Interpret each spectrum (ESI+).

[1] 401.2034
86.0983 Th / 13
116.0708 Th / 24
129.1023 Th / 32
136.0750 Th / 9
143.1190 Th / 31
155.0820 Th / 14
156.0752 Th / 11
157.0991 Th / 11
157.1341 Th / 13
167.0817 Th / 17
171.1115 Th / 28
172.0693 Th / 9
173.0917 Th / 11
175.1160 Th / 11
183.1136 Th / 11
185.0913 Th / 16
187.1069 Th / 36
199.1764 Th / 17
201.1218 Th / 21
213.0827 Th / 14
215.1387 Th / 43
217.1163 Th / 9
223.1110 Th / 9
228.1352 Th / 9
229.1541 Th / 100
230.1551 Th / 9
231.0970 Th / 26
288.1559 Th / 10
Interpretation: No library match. Formula: undetermined. Small ions: 173.0917 C7H13N2O3+, 157.1341 C8H17N2O+, 116.0708 C5H10NO2+. Retention time: 167 s.

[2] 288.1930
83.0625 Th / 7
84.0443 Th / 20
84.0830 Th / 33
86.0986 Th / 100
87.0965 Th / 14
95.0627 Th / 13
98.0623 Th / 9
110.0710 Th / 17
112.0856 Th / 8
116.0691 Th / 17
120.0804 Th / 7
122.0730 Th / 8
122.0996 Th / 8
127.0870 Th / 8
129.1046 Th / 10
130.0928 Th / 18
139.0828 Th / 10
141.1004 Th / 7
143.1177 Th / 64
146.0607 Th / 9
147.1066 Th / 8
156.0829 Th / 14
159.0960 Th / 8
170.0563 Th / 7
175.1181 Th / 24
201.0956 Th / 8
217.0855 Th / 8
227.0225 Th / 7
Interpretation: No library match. Formula: undetermined. Small ions: 127.0870 C6H11N2O+, 120.0804 C8H10N+, 110.0710 C5H8N3+, 84.0443 C4H6NO+. Retention time: 168 s.

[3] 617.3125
129.1036 Th / 28
130.0857 Th / 20 C6H12NO2+
147.1127 Th / 48 C6H15N2O2+
169.1008 Th / 12 C13H13+
187.1072 Th / 14 C8H15N2O3+
197.1290 Th / 13 C10H17N2O2+
199.1072 Th / 18 C9H15N2O3+
201.0867 Th / 14 C8H13N2O4+
201.1221 Th / 24
203.1036 Th / 12
213.0879 Th / 14
215.1385 Th / 14 C10H19N2O3+
217.0822 Th / 15
217.1196 Th / 31
218.1216 Th / 12
227.0646 Th / 27
243.0960 Th / 52
243.1332 Th / 26 C11H19N2O4+
244.1315 Th / 22
245.0759 Th / 100
259.0906 Th / 26
260.1941 Th / 59
358.1230 Th / 63
359.1286 Th / 13
371.1888 Th / 12 C11H27N6O8+
375.2246 Th / 19 C16H31N4O6+
387.1895 Th / 13
617.3128 Th / 91 precursor
Interpretation: C26H45N6O11+; most likely C26H44N6O11 as [M+H]+. No structure assigned. A better scan would help confirm this. Retention time: 168 s.

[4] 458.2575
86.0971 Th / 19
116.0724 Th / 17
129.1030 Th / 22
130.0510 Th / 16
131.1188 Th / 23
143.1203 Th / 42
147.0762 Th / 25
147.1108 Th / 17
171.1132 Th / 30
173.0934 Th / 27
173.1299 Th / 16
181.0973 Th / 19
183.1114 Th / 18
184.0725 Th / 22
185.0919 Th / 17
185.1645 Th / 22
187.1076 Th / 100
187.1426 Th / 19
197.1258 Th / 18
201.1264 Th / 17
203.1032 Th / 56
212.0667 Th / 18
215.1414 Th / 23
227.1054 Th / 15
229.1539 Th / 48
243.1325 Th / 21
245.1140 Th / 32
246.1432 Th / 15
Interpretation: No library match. Formula: undetermined. Small ions: 147.0762 C5H11N2O3+, 131.1188 C6H15N2O+, 129.1030 C6H13N2O+, 86.0971 C5H12N+. Retention time: 168 s.

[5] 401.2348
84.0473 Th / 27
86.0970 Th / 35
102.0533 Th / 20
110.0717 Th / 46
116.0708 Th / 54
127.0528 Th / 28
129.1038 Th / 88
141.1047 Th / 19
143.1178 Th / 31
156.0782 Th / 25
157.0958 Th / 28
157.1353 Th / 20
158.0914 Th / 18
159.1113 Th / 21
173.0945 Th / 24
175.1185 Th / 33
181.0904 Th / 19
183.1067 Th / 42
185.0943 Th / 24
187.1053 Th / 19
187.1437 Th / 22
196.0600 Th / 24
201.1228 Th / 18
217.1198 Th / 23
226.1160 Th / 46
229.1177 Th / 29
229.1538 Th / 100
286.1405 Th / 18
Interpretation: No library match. Formula: undetermined. Small ions: 116.0708 C5H10NO2+, 86.0970 C5H12N+. Retention time: 168 s.

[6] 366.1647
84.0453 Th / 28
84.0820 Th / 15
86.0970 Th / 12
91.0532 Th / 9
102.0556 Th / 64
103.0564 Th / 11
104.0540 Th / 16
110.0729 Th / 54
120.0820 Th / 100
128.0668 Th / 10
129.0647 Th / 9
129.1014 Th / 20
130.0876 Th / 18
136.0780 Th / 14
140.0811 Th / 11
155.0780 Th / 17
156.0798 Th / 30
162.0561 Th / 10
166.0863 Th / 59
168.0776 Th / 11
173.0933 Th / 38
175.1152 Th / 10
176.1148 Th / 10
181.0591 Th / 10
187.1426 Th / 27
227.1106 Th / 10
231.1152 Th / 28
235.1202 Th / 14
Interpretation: Ion formula C17H24N3O6+; adduct and structure open. Retention time: 169 s.

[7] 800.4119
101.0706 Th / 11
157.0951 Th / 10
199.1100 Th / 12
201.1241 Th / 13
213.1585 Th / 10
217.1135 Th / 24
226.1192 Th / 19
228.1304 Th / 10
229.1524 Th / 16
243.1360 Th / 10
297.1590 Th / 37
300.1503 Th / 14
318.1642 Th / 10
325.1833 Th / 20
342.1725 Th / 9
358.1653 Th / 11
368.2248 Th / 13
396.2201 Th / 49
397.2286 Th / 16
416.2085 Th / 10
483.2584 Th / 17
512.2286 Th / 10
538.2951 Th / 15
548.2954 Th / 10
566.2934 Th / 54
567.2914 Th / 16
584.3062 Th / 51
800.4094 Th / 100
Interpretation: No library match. Formula: undetermined. Small ions: 101.0706 C4H9N2O+. Retention time: 170 s.

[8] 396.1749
102.0547 Th / 39 C4H8NO2+
110.0719 Th / 71 C5H8N3+
113.0719 Th / 18 C5H9N2O+
119.0503 Th / 13
120.0823 Th / 29
129.1019 Th / 17 C6H13N2O+
130.0865 Th / 18 C6H12NO2+
136.0496 Th / 22 C6H6N3O+
136.0749 Th / 48 C8H10NO+
140.0699 Th / 84 C7H10NO2+
141.0685 Th / 22
147.1116 Th / 18
155.0761 Th / 13
156.0769 Th / 22 C6H10N3O2+
158.0832 Th / 27 C10H10N2+•
159.0726 Th / 13
160.0757 Th / 13 C10H10NO+
166.0864 Th / 30 C9H12NO2+
167.0829 Th / 13
173.0907 Th / 31
175.1177 Th / 17
185.0876 Th / 13
196.1033 Th / 13
203.1015 Th / 100
208.0578 Th / 14
229.1531 Th / 17
251.1103 Th / 17
277.1140 Th / 15
Interpretation: Ion formula probably C18H26N3O7+. Retention time: 171 s.
Candidates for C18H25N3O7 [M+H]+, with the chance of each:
Thr-Glu-Phe, CC(O)C(N)C(=O)NC(CCC(=O)O)C(=O)NC(Cc1ccccc1)C(=O)O, p=15%
Glu-Thr-Phe, CC(O)C(NC(=O)C(N)CCC(=O)O)C(=O)NC(Cc1ccccc1)C(=O)O, p=4%
other, p=81%

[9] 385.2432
110.0732 Th / 42
116.0704 Th / 19 C5H10NO2+
129.1019 Th / 42 C6H13N2O+
130.0842 Th / 11
136.0753 Th / 11 C8H10NO+
136.0911 Th / 10
141.1045 Th / 21
143.1183 Th / 24 C7H15N2O+
147.1124 Th / 10 C6H15N2O2+
162.0558 Th / 9 C9H8NO2+
166.0953 Th / 8
167.0889 Th / 11
169.0968 Th / 13 C8H13N2O2+
169.1323 Th / 9
171.0755 Th / 10
175.1188 Th / 19 C6H15N4O2+
176.0816 Th / 8 C9H10N3O+
183.1199 Th / 9
183.1486 Th / 100 C10H19N2O+
184.1517 Th / 14
185.1610 Th / 17
199.0641 Th / 9
211.1423 Th / 12
213.1207 Th / 11 C5H17N4O5+
213.1619 Th / 9
215.1384 Th / 12 C10H19N2O3+
229.1520 Th / 9
255.1464 Th / 11
Interpretation: Ion formula probably C18H33N4O5+. This spectrum alone may not be enough to confirm it. Retention time: 171 s.

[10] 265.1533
84.0450 Th / 7 C4H6NO+
84.0799 Th / 9 C5H10N+
86.0961 Th / 7 C5H12N+
91.0558 Th / 6
93.0781 Th / 6
96.0450 Th / 10 C5H6NO+
96.0838 Th / 5
97.0392 Th / 13 C4H5N2O+
103.0542 Th / 27 C8H7+
110.0223 Th / 5
110.0726 Th / 36
115.0907 Th / 7
117.0347 Th / 5
120.0813 Th / 100 C8H10N+
121.0835 Th / 7
129.1062 Th / 12
130.0964 Th / 13
136.0401 Th / 13 C7H6NO2+
141.1060 Th / 8
145.0284 Th / 18 C9H5O2+
149.0621 Th / 12
155.0480 Th / 5
158.0917 Th / 8
169.1148 Th / 6
175.1169 Th / 13
193.0579 Th / 7
195.1181 Th / 5
212.0991 Th / 5
Interpretation: C14H21N2O3+; most likely C14H20N2O3 as [M+H]+. No structure assigned. Retention time: 172 s.

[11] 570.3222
129.1029 Th / 3
155.0810 Th / 5 C7H11N2O2+
157.0975 Th / 5 C7H13N2O2+
160.0799 Th / 3
169.1334 Th / 3
173.0921 Th / 4 C7H13N2O3+
183.1131 Th / 8 C9H15N2O2+
186.0855 Th / 13
200.1006 Th / 3
215.1375 Th / 100
216.1394 Th / 12
217.0780 Th / 5
228.1306 Th / 8 C5H18N5O5+
229.1278 Th / 17 C7H15N7O2+•
240.1324 Th / 3
244.1287 Th / 3
254.1473 Th / 7
257.1230 Th / 32 C9H21O8+
257.1554 Th / 5
258.1252 Th / 3
285.1533 Th / 10
286.1711 Th / 6 C8H24N5O6+
288.1188 Th / 4 C11H18N3O6+
311.1712 Th / 11
328.1951 Th / 15
329.2004 Th / 3
356.1889 Th / 10 C10H26N7O7+
570.3206 Th / 6 precursor
Interpretation: C25H44N7O8+; most likely C25H43N7O8 as [M+H]+. No structure assigned. Retention time: 172 s.

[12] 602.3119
86.0993 Th / 24
129.1022 Th / 33 C6H13N2O+
136.0742 Th / 24 C6H8N4+•
147.0747 Th / 30
152.0567 Th / 32 C5H6N5O+
155.0849 Th / 24 C12H11+
156.0797 Th / 25
187.0703 Th / 42 C5H9N5O3+•
187.1057 Th / 27
201.0875 Th / 44
213.0871 Th / 24 C9H13N2O4+
214.1156 Th / 38
215.1362 Th / 28
216.0928 Th / 28
228.1319 Th / 27 C8H16N6O2+•
229.1554 Th / 100 C11H21N2O3+
231.0953 Th / 37 C7H13N5O4+•
243.1077 Th / 29
244.0917 Th / 90
245.1022 Th / 24
258.1105 Th / 34 C11H12N7O+
269.1256 Th / 27 C11H17N4O4+
270.1108 Th / 29 C12H12N7O+
315.1301 Th / 59
343.1636 Th / 47 C16H25NO7+•
344.1487 Th / 25 C16H24O8+•
386.2039 Th / 27
602.3134 Th / 30 precursor
Interpretation: C25H44N7O10+; most likely C25H43N7O10 as [M+H]+. No structure assigned. A better scan would help confirm this. Retention time: 172 s.

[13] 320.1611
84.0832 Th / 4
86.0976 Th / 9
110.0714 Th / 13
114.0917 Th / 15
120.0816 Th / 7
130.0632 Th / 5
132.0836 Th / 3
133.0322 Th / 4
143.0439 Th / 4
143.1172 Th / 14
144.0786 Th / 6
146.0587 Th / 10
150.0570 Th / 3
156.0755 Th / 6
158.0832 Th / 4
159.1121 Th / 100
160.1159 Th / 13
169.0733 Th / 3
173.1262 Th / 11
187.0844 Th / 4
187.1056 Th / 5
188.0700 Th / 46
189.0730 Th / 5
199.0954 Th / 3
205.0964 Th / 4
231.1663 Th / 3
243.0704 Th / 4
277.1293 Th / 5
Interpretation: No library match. Formula: undetermined. Small ions: 120.0816 C8H10N+, 114.0917 C6H12NO+. Retention time: 174 s.

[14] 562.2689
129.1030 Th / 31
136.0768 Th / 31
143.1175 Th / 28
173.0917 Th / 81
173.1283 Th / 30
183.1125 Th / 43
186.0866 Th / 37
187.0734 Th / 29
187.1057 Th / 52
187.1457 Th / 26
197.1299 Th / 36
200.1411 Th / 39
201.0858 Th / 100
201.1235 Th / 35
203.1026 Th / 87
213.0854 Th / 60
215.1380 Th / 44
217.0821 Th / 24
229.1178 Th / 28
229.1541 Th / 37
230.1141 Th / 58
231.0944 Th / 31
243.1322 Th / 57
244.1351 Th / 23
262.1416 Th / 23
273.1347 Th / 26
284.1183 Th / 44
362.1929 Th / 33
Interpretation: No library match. Formula: undetermined. Small ions: 173.0917 C7H13N2O3+, 129.1030 C6H13N2O+. Retention time: 174 s.

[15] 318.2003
84.0455 Th / 22
84.0815 Th / 37 C5H10N+
86.0968 Th / 50 C5H12N+
96.0820 Th / 19
102.0521 Th / 13
110.0712 Th / 65 C5H8N3+
114.0934 Th / 76
118.0669 Th / 25
120.0785 Th / 19
122.0600 Th / 13 C7H8NO+
128.1077 Th / 18 C7H14NO+
129.1021 Th / 14 C6H13N2O+
130.0619 Th / 36 C4H8N3O2+
130.0869 Th / 29 C6H12NO2+
132.0782 Th / 41
136.0739 Th / 19
144.0782 Th / 31
146.0605 Th / 85 C9H8NO+
155.1237 Th / 17
159.0924 Th / 60 C10H11N2+
159.1113 Th / 100
160.1162 Th / 14
169.0746 Th / 20
170.0595 Th / 34 C11H8NO+
173.1259 Th / 22
188.0729 Th / 38
231.0752 Th / 14
277.1240 Th / 13
Interpretation: C14H28N3O5+; most likely C14H27N3O5 as [M+H]+. No structure assigned. A better scan would help confirm this. Retention time: 174 s.

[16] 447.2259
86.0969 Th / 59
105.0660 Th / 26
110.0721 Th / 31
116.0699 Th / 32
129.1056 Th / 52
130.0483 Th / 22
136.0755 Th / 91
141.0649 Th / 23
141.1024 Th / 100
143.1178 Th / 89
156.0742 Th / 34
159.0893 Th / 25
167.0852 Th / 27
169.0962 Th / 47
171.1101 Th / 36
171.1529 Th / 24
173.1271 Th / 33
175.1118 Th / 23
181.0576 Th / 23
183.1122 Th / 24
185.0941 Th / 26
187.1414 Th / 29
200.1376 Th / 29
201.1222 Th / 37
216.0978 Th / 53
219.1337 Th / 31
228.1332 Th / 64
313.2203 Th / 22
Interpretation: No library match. Formula: undetermined. Small ions: 141.1024 C7H13N2O+, 116.0699 C5H10NO2+, 105.0660 C3H9N2O2+, 86.0969 C5H12N+. Retention time: 175 s.

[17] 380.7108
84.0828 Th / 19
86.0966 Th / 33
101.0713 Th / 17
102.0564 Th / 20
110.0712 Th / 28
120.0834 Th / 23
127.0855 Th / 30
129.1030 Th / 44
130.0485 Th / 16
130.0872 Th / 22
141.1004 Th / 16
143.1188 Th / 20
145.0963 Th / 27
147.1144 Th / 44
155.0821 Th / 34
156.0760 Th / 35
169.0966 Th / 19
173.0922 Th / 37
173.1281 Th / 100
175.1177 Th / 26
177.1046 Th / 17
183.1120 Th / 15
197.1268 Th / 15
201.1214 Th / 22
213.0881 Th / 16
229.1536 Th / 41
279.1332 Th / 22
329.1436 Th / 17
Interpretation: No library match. Formula: undetermined. Small ions: 173.0922 C7H13N2O3+, 156.0760 C6H10N3O2+, 145.0963 C6H13N2O2+, 143.1188 C7H15N2O+, 130.0872 C6H12NO2+, 129.1030 C6H13N2O+, 110.0712 C5H8N3+, 101.0713 C4H9N2O+, 86.0966 C5H12N+. Retention time: 177 s.

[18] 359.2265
83.0600 Th / 16 C4H7N2+
84.0451 Th / 61 C4H6NO+
84.0828 Th / 32
86.0973 Th / 48 C5H12N+
101.0716 Th / 17 C4H9N2O+
102.0546 Th / 57 C4H8NO2+
110.0743 Th / 49
116.0708 Th / 20 C5H10NO2+
118.0854 Th / 23 C5H12NO2+
120.0784 Th / 16
129.1016 Th / 36 C6H13N2O+
130.0837 Th / 27
136.0757 Th / 19 C8H10NO+
138.0907 Th / 23 C8H12NO+
141.0655 Th / 17 C6H9N2O2+
147.1146 Th / 16
159.0850 Th / 15
166.0880 Th / 16
167.0854 Th / 15 C13H11+
170.1169 Th / 16 C9H16NO2+
175.1175 Th / 24
182.1267 Th / 32
183.1098 Th / 100 C4H15N4O4+
183.1464 Th / 16
197.1232 Th / 26
201.1175 Th / 21
215.1342 Th / 26
228.1323 Th / 18
Interpretation: Ion formula probably C16H31N4O5+. A better scan would help confirm this. Retention time: 177 s.
Candidates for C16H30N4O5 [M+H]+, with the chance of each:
Gln-Val-Leu, CC(C)CC(NC(=O)C(NC(=O)C(N)CCC(N)=O)C(C)C)C(=O)O, p=18%
Gln-Val-Ile, CCC(C)C(NC(=O)C(NC(=O)C(N)CCC(N)=O)C(C)C)C(=O)O, p=5%
other, p=77%

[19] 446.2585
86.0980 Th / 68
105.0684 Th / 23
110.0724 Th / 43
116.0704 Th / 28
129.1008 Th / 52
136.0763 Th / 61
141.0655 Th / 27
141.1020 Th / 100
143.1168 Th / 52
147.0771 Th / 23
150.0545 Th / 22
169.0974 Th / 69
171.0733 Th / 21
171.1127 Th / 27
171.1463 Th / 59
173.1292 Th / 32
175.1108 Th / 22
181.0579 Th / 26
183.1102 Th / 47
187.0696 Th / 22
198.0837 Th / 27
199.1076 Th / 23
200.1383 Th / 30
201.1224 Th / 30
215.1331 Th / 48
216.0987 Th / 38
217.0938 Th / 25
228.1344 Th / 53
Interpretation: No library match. Formula: undetermined. Small ions: 141.0655 C6H9N2O2+, 136.0763 C8H10NO+, 116.0704 C5H10NO2+. Retention time: 178 s.

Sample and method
Species: Mus musculus
Acquired on: maXis 4G
Preparation in this study: Samples extracted with methanol-water (7:3) with sulfadimethoxine internal standard; reverse phase C18 LC-MS on a maXis qTOF, positive electrospray.
Extract: methanol-water (7:3)
Material: jejunum
Treatment: glycocholic acid gavage
Study: Bile acids gavage experiment
